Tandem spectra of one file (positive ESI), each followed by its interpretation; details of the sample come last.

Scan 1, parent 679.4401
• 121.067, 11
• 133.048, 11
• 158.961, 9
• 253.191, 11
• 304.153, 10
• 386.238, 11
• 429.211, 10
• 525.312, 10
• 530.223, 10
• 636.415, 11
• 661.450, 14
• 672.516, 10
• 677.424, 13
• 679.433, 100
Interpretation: Ion formula probably C33H68KO11+. This ion alone may not settle the call. Retention 379 s.

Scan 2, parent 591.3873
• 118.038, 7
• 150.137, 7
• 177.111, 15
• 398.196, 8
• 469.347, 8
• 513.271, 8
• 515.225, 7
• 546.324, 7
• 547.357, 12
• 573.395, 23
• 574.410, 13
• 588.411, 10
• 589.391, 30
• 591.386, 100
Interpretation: Ion formula probably C29H60KO9+. This ion alone may not settle the call. Retention 385 s.

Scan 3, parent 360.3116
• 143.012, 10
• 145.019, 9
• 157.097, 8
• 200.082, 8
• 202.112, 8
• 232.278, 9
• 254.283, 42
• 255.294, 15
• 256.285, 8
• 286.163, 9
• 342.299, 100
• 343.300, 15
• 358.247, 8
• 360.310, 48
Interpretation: Ion formula probably C20H42NO4+. Retention 386 s.
Annotated peaks: 254.283 = C17H36N+ (loss of C3H6O4); 342.299 = C20H40NO3+ (loss of H2O); 360.310 = C20H42NO4+ (precursor)

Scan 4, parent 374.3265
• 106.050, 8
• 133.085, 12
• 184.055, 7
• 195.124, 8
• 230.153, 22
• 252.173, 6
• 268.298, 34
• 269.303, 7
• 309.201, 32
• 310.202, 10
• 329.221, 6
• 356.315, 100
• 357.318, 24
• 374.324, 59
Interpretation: Ion formula probably C21H44NO4+. Retention 410 s.
Annotated peaks: 106.050 = C3H8NO3+; 268.298 = C18H38N+ (loss of C3H6O4); 356.315 = C21H42NO3+ (loss of H2O); 374.324 = C21H44NO4+ (precursor)

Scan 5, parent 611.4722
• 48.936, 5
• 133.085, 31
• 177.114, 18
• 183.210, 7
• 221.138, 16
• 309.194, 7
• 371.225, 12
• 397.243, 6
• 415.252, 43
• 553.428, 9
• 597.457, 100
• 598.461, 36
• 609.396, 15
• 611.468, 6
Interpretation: Ion formula probably C32H67O10+. Retention 413 s.
Annotated peaks: 133.085 = C6H13O3+; 177.114 = C8H17O4+; 183.210 = C13H27+; 221.138 = C10H21O5+; 371.225 = C16H35O9+; 397.243 = C18H37O9+; 415.252 = C18H39O10+ (loss of C14H28); 553.428 = C29H61O9+ (loss of C3H6O); 597.457 = C31H65O10+ (loss of CH2); 611.468 = C32H67O10+ (precursor)
Candidates for C32H66O10 [M+H]+, with the chance of each: CCCCCCCCCCCCCCOCCOCCOCCOCCOCCOCCOCCOCCOCCO 0.38; CC(C)(C)OCCCCCCCCCCCCOCCOCCOCCOCCOCCOCCOCCOCCO 0.05; none of these 0.57

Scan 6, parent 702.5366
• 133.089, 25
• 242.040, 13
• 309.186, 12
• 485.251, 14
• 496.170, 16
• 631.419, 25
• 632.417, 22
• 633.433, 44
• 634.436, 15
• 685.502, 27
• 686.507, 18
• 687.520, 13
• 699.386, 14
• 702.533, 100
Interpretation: Ion formula probably C35H76NO12+. The call may need more than this one scan. Retention 421 s.

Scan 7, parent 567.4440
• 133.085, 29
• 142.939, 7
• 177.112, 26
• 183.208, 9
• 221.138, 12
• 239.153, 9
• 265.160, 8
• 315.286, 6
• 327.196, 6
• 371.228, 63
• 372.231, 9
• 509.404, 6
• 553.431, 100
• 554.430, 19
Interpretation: Ion formula probably C30H63O9+. Retention 431 s.
Annotated peaks: 133.085 = C6H13O3+; 177.112 = C8H17O4+; 221.138 = C10H21O5+; 315.286 = C19H39O3+; 371.228 = C16H35O9+ (loss of C14H28); 509.404 = C27H57O8+ (loss of C3H6O); 553.431 = C29H61O9+ (loss of CH2)
Candidates for C30H62O9 [M+H]+, with the chance of each: CCCCCCCCCCCCCCOCCOCCOCCOCCOCCOCCOCCOCCO 0.45; none of these 0.55

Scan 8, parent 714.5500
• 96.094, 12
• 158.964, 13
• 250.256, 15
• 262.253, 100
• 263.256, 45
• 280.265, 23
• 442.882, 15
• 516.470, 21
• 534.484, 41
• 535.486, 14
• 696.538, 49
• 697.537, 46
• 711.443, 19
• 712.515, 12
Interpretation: Likely the lipid HexCer 34:2;O3 (C40H75NO9, [M+H]+). Retention 624 s.
Annotated peaks: 262.253 = C18H32N+; 280.265 = C18H34NO+; 534.484 = C34H64NO3+ (loss of C6H12O6); 696.538 = C40H74NO8+ (loss of H2O)

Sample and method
Species: Cyanobacteria
Instrument: maXis
Preparation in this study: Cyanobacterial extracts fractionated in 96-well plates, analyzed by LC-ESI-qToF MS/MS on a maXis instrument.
Method: LC-ESI-qToF MS/MS, maXis
Project: Cyanobacteria
MassIVE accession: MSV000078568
